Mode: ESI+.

Spectrum(spectrum="F1", pepmass=616.3978, mzs=np.array([289.945, 291.941, 311.144, 351.963, 393.977, 394.312, 412.324, 413.979, 415.978, 430.337, 455.984, 475.996, 477.989, 500.427, 501.406, 502.404, 518.432, 519.433, 520.441, 536.442, 537.445, 538.460, 540.004, 558.018, 616.402]), intensities=np.array([3, 3, 5, 4, 5, 4, 5, 7, 6, 5, 5, 12, 11, 4, 8, 4, 100, 32, 10, 75, 34, 5, 32, 11, 4]), annotation=["", "", "", "", "", "", "C24H46NO2S+", "", "", "", "", "", "", "", "C28H57N2O3S+ loss of C3HNO4", "", "C31H56N3O3+ loss of H2O4S", "", "", "C31H58N3O4+ loss of SO3", "", "", "", "", "precursor"])
Annotation: C31H58N3O7S+; most likely C31H57N3O7S as [M+H]+. No structure assigned. Retention time: 4.0 min.
Ranked candidates for C31H57N3O7S [M+H]+: CC(CCC(=O)NCCCCNCCCN)C1CCC2C3C(O)CC4CC(OS(=O)(=O)O)CCC4(C)C3CC(O)C12C (in silico), p=11% | CC(CCC(=O)NCCCNCCCCN)C1CCC2C3C(O)CC4CC(OS(=O)(=O)O)CCC4(C)C3CC(O)C12C (in silico), p=5% | CC(CCC(=O)NCCCCNCCCN)C1CCC2C3C(OS(=O)(=O)O)CC4CC(O)CCC4(C)C3CC(O)C12C (in silico), p=5% | something else, p=79%

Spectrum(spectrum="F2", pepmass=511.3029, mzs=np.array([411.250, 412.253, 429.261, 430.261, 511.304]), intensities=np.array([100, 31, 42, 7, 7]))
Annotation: C29H44NaO6+; most likely C29H44O6 as [M+Na]+. No structure assigned. This ion alone may not settle the call. Retention time: 4.5 min.

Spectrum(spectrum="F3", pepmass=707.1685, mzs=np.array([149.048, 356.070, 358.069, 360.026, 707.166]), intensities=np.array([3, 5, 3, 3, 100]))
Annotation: Likely siloxane background ion. A better scan would help confirm this. Retention time: 9.6 min.

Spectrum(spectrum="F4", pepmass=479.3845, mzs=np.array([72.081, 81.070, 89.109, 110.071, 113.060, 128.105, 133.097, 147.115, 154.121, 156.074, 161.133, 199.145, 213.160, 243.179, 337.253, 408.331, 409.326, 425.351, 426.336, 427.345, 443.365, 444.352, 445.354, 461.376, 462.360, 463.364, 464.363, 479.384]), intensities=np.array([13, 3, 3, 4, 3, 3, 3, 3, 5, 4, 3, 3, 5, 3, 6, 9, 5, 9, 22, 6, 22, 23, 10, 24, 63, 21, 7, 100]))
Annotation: Precursor loses 3 H2O to 425.351. By mass alone: 110.071 C5H8N3+, 72.081 C4H10N+. Retention time: 4.0 min.

Spectrum(spectrum="F5", pepmass=319.1648, mzs=np.array([106.064, 134.060, 135.066, 136.077, 148.075, 149.078, 152.071, 166.085, 167.091, 176.070, 194.080, 195.085]), intensities=np.array([10, 19, 5, 7, 100, 10, 4, 57, 11, 18, 61, 10]), annotation=["C7H8N+", "C8H8NO+ loss of C9H15NO3", "", "", "C9H10NO+ loss of C8H13NO3", "", "C8H10NO2+ loss of C9H13NO2", "C9H12NO2+ loss of C8H11NO2", "", "C10H10NO2+ loss of C7H13NO2", "C10H12NO3+ loss of C7H11NO", ""])
Annotation: C17H23N2O4+; most likely C17H22N2O4 as [M+H]+. No structure assigned. Retention time: 3.8 min.

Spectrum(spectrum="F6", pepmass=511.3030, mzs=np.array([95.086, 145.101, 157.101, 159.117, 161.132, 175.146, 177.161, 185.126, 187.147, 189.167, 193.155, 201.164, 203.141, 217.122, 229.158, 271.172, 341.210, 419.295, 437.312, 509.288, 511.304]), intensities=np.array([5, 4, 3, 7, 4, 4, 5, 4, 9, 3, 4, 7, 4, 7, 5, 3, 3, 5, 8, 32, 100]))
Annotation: By mass alone: 161.132 C12H17+, 157.101 C12H13+, 145.101 C11H13+, 95.086 C7H11+. Retention time: 5.2 min.

Spectrum(spectrum="F7", pepmass=379.2952, mzs=np.array([123.082, 123.118, 135.078, 143.086, 147.079, 149.097, 151.074, 157.101, 161.096, 163.075, 175.073, 175.110, 189.091, 189.125, 194.115, 203.106, 206.118, 227.179, 231.173, 245.186, 255.173, 273.184, 290.210, 302.216, 344.258, 345.260, 361.284, 362.290]), intensities=np.array([16, 12, 13, 14, 31, 15, 31, 20, 17, 41, 48, 46, 20, 16, 14, 14, 16, 23, 14, 28, 25, 31, 16, 17, 100, 18, 81, 12]), annotation=["", "", "", "", "C10H11O+", "", "C9H11O2+", "C12H13+", "C11H13O+", "C10H11O2+", "", "C12H15O+", "C12H13O2+ loss of C10H26N2O", "", "", "C13H15O2+ loss of C9H24N2O", "", "", "C16H23O+ loss of C6H16N2O2", "C12H25N2O3+ loss of C10H14", "", "", "C18H28NO2+ loss of C4H11NO", "", "C22H34NO2+ loss of H2O + NH3", "", "C22H37N2O2+ loss of H2O", ""])
Annotation: C22H39N2O3+; most likely C22H38N2O3 as [M+H]+. No structure assigned. Retention time: 4.9 min.

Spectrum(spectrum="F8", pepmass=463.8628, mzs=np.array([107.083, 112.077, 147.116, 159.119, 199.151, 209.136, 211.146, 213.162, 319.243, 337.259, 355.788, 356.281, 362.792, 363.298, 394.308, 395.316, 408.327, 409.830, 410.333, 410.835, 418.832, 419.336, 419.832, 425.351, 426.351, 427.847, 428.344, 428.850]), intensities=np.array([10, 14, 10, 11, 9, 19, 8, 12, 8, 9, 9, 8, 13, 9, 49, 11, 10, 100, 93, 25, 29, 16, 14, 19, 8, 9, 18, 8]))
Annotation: Precursor loses 3 H2O to 409.830. By mass alone: 147.116 C11H15+. Retention time: 5.5 min.

Spectrum(spectrum="F9", pepmass=589.3027, mzs=np.array([164.919, 299.138, 300.141, 333.184, 334.188, 346.191, 348.209, 349.210, 392.199, 393.201, 405.205, 406.215, 407.216, 421.239, 464.218, 465.224, 466.233, 467.236, 468.238, 589.305]), intensities=np.array([7, 38, 8, 6, 3, 8, 15, 7, 6, 5, 4, 12, 5, 10, 51, 51, 100, 22, 5, 11]), annotation=["", "C17H19N2O3+", "", "C23H25O2+", "", "", "", "", "C28H26NO+ loss of C5H15N3O5", "C20H29N2O6+ loss of C13H12N2", "C26H29O4+ loss of C7H12N4O2", "C29H28NO+ loss of C4H13N3O5", "", "", "", "", "C26H32N3O5+ loss of C7H9NO", "", "", "precursor"])
Annotation: C33H41N4O6+; most likely C33H40N4O6 as [M+H]+. No structure assigned. Retention time: 4.7 min.
Ranked candidates for C33H40N4O6 [M+H]+: CC=C1C(=CC2=NC(=Cc3[nH]c(CC4NC(=O)C(CC)=C4C)c(C)c3CCC(=O)O)C(CCC(=O)O)=C2C)NC(=O)C1C (in silico), p=13% | something else, p=87%

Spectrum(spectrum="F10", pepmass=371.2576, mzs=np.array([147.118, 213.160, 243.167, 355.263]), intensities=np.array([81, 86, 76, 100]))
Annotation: Best ion formula, uncertain: C24H35O3+. Retention time: 5.8 min.

Spectrum(spectrum="F11", pepmass=495.3084, mzs=np.array([149.096, 415.235, 429.254, 451.244, 464.237, 495.307]), intensities=np.array([4, 6, 4, 14, 9, 100]), annotation=["C10H13O+", "", "", "C26H36NaO5+ loss of C3H8", "", "precursor"])
Annotation: C29H44NaO5+; most likely C29H44O5 as [M+Na]+. No structure assigned. This ion alone may not settle the call. Retention time: 5.2 min.

Spectrum(spectrum="F12", pepmass=491.3365, mzs=np.array([105.070, 107.085, 131.086, 146.102, 147.118, 149.059, 159.115, 171.113, 175.144, 185.132, 187.147, 189.129, 190.166, 193.120, 213.162, 261.188, 293.223, 313.181, 313.222, 314.235, 319.237, 337.246, 355.261, 356.263, 373.274, 407.291, 447.267, 489.330]), intensities=np.array([4, 7, 5, 4, 4, 5, 16, 4, 4, 5, 9, 4, 4, 4, 8, 4, 5, 7, 4, 5, 5, 5, 100, 30, 11, 5, 5, 4]), annotation=["C8H9+", "C8H11+", "", "", "", "C9H9O2+", "C12H15+", "", "", "C14H17+", "C14H19+", "", "", "", "C16H21+", "", "", "", "", "", "", "", "C24H35O2+ loss of C5H12O4", "", "C24H37O3+ loss of C5H10O3", "C28H39O2+ loss of CH8O4", "", ""])
Annotation: Best ion formula, uncertain: C29H47O6+. Retention time: 4.6 min.
Ranked candidates for C29H46O6 [M+H]+: CC(O)=C=C(C)OC1CCC2(C)C(C1)CC(O)C1C2CC(O)C2(C)C(C(C)CCC(=O)O)CCC12, p=15% | something else, p=85%

Spectrum(spectrum="F13", pepmass=311.0800, mzs=np.array([92.050, 108.044, 127.050, 141.053, 154.061, 155.068, 156.010, 156.076, 157.013, 157.078, 173.058, 218.022, 230.079, 245.102, 311.080]), intensities=np.array([18, 37, 3, 5, 12, 8, 37, 100, 4, 7, 9, 11, 5, 12, 20]), annotation=["C6H6N+", "C6H6NO+", "", "", "C6H8N3O2+ loss of C6H7NO2S", "", "C6H6NO2S+ loss of C6H9N3O2", "C6H10N3O2+ loss of C6H5NO2S", "", "", "", "C6H8N3O4S+ loss of C6H7N", "", "C12H13N4O2+ loss of H2O2S", "precursor"])
Annotation: [M+H]+ of C12H14N4O4S, probably Sulfadimethoxine, COc1cc(NS(=O)(=O)c2ccc(N)cc2)nc(OC)n1. Class: Benzene and substituted derivatives. Retention time: 3.9 min.
Ranked candidates for C12H14N4O4S [M+H]+: Sulfadimethoxine, COc1cc(NS(=O)(=O)c2ccc(N)cc2)nc(OC)n1, p=79% | sulphamoprine, COc1cc(OC)nc(NS(=O)(=O)c2ccc(N)cc2)n1, p=9% | Sulfadoxine, COc1ncnc(NS(=O)(=O)c2ccc(N)cc2)c1OC, p=5% | something else, p=7%

Spectrum(spectrum="F14", pepmass=536.4424, mzs=np.array([72.083, 86.098, 90.977, 110.070, 129.104, 129.138, 156.077, 412.326, 430.330, 447.354, 448.340, 449.347, 462.357, 465.369, 466.375, 488.265, 518.427, 519.413, 520.420, 521.418, 534.270, 534.429, 536.442]), intensities=np.array([1, 1, 1, 2, 1, 2, 1, 2, 2, 1, 24, 9, 2, 5, 3, 1, 1, 22, 9, 2, 2, 2, 100]), annotation=["", "", "", "C5H8N3+", "", "C7H17N2+", "C6H10N3O2+", "", "", "C27H47N2O3+ loss of C4H11NO", "C27H46NO4+ loss of C4H12N2", "C27H47NO4+•", "C28H48NO4+ loss of C3H10N2", "", "", "", "", "C31H55N2O4+ loss of NH3", "C31H56N2O4+•", "", "", "", "precursor"])
Annotation: C31H58N3O4+; most likely C31H57N3O4 as [M+H]+. No structure assigned. Class: Steroids and steroid derivatives. Retention time: 3.7 min.
Ranked candidates for C31H57N3O4 [M+H]+: CC(CCC(=O)NCCCNCCCCN)C1CCC2C3C(O)C(O)C4CC(O)CCC4(C)C3CCC12C (in silico), p=13% | Spermidine-CA, CC(CCC(=O)NCCCNCCCCN)C1CCC2C3C(O)CC4CC(O)CCC4(C)C3CC(O)C12C (in silico), p=3% | something else, p=84%

Spectrum(spectrum="F15", pepmass=325.1753, mzs=np.array([83.050, 101.061, 124.064, 125.070, 126.054, 151.085, 163.086, 165.101, 179.116, 189.101, 207.112, 208.115, 224.113, 225.122, 226.125, 227.129, 307.164, 308.169, 325.175]), intensities=np.array([1, 3, 2, 6, 7, 1, 2, 1, 1, 2, 20, 3, 1, 28, 5, 1, 7, 1, 100]), annotation=["", "", "", "C6H9N2O+", "C6H8NO2+ loss of C10H17NO3", "", "C9H11N2O+ loss of C7H14O4", "", "", "C11H13N2O+ loss of C5H12O4", "C11H15N2O2+ loss of C5H10O3", "", "", "C11H17N2O3+ loss of C5H8O2", "", "", "C16H23N2O4+ loss of H2O", "", "precursor"])
Annotation: Best ion formula, uncertain: C16H25N2O5+. This spectrum alone may not be enough to confirm it. Retention time: 2.8 min.

Spectrum(spectrum="F16", pepmass=457.3310, mzs=np.array([109.101, 119.086, 121.101, 135.117, 149.095, 149.133, 150.100, 159.116, 161.134, 171.116, 173.131, 175.148, 177.163, 185.131, 187.148, 189.162, 193.157, 199.147, 215.177, 217.159, 229.194, 231.136, 233.155, 327.270, 394.318, 411.327, 421.308, 439.313]), intensities=np.array([19, 20, 15, 14, 100, 15, 20, 18, 14, 10, 18, 24, 12, 25, 32, 39, 19, 14, 9, 11, 9, 33, 39, 11, 10, 27, 23, 15]), annotation=["C8H13+", "", "C9H13+", "C10H15+", "C10H13O+", "", "", "C12H15+", "", "C13H15+", "C13H17+", "C13H19+", "C13H21+", "C14H17+", "C14H19+", "", "C13H21O+", "C15H19+", "", "", "C17H25+", "C15H19O2+", "", "", "", "", "C29H41O2+ loss of 2 H2O", ""])
Annotation: C29H45O4+; most likely C29H44O4 as [M+H]+. No structure assigned. Retention time: 6.3 min.
Ranked candidates for C29H44O4 [M+H]+: 30-Norhederagenin, C=C1CCC2(C(=O)O)CCC3(C)C(=CCC4C5(C)CCC(O)C(C)(CO)C5CCC43C)C2C1, p=11% | CC(C)=CCCC1=C2C(CC3(C)C2CC(O)C2C4(C)CCC(O)C(C)C4CCC23C)OC1=O, p=4% | something else, p=85%

Spectrum(spectrum="F17", pepmass=593.3336, mzs=np.array([343.165, 344.172, 345.175, 466.234, 467.240, 468.248, 469.256, 591.318, 593.332]), intensities=np.array([100, 65, 13, 5, 5, 10, 8, 17, 17]), annotation=["C19H23N2O4+", "C19H24N2O4+•", "", "", "C28H35O6+ loss of C5H10N4", "C26H34N3O5+ loss of C7H11NO", "C28H37O6+ loss of C5H8N4", "", "precursor"])
Annotation: C33H45N4O6+; most likely C33H44N4O6 as [M+H]+. No structure assigned. Retention time: 4.2 min.
Ranked candidates for C33H44N4O6 [M+H]+: CCC1=C(C)C(=O)NC1CC1=NC(=Cc2[nH]c(CC3NC(=O)C(CC)C3C)c(C)c2CCC(=O)O)C(CCC(=O)O)=C1C (in silico), p=12% | CCC=C(C)C(Cc1[nH]c(C=C2N=C(CC3NC(=O)C(C)=C3CC)C(C)=C2CCC(=O)O)c(CCC(=O)O)c1C)NC=O, p=4% | something else, p=84%

Spectrum(spectrum="F18", pepmass=489.3211, mzs=np.array([105.069, 107.086, 119.086, 131.084, 133.101, 145.101, 147.117, 149.131, 157.101, 159.116, 161.131, 171.117, 173.132, 175.147, 177.126, 185.131, 187.111, 187.147, 189.127, 197.130, 199.147, 211.148, 229.158, 335.233, 353.248, 354.250, 371.258, 372.259]), intensities=np.array([16, 24, 22, 19, 24, 21, 14, 15, 26, 51, 46, 18, 36, 20, 13, 18, 12, 23, 14, 12, 17, 13, 18, 11, 48, 15, 100, 31]), annotation=["C8H9+", "C8H11+", "C9H11+", "C10H11+", "C10H13+", "C11H13+", "C11H15+", "C11H17+", "C12H13+", "C12H15+", "C12H17+", "C13H15+", "C13H17+", "C13H19+", "C12H17O+", "C14H17+", "C13H15O+", "C14H19+", "C13H17O+", "", "C15H19+", "C16H19+", "C16H21O+", "", "", "", "C24H35O3+ loss of C5H10O3", ""])
Annotation: Best ion formula, uncertain: C29H45O6+. A better scan would help confirm this. Retention time: 4.5 min.
Ranked candidates for C29H44O6 [M+H]+: CC1(C)CCC2(C(=O)O)CCC3=C(CCC4C3(C)CCC3C4(C)CC(O)C(O)C3(C)C(=O)O)C2C1, p=23% | something else, p=77%

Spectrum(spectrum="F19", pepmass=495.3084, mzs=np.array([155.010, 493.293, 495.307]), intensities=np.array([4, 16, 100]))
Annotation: Best ion formula, uncertain: C29H44NaO5+. This ion alone may not settle the call. Retention time: 6.4 min.

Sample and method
Organism or sample type: Mus musculus
Mass spectrometer: maXis
Latitude and longitude as deposited: 34.15 N, 118.14 W
Time: pre-injection day 1
Material: fecal pellet
Treatment: DREADD stimulation
Genotype: ChAT-Cre
Extract: 50% methanol
Method: C18 UHPLC maXis positive
Dataset: Caltech - Metabolomics Mouse Gut Samples
Keywords: mouse, fecal, cecum
MassIVE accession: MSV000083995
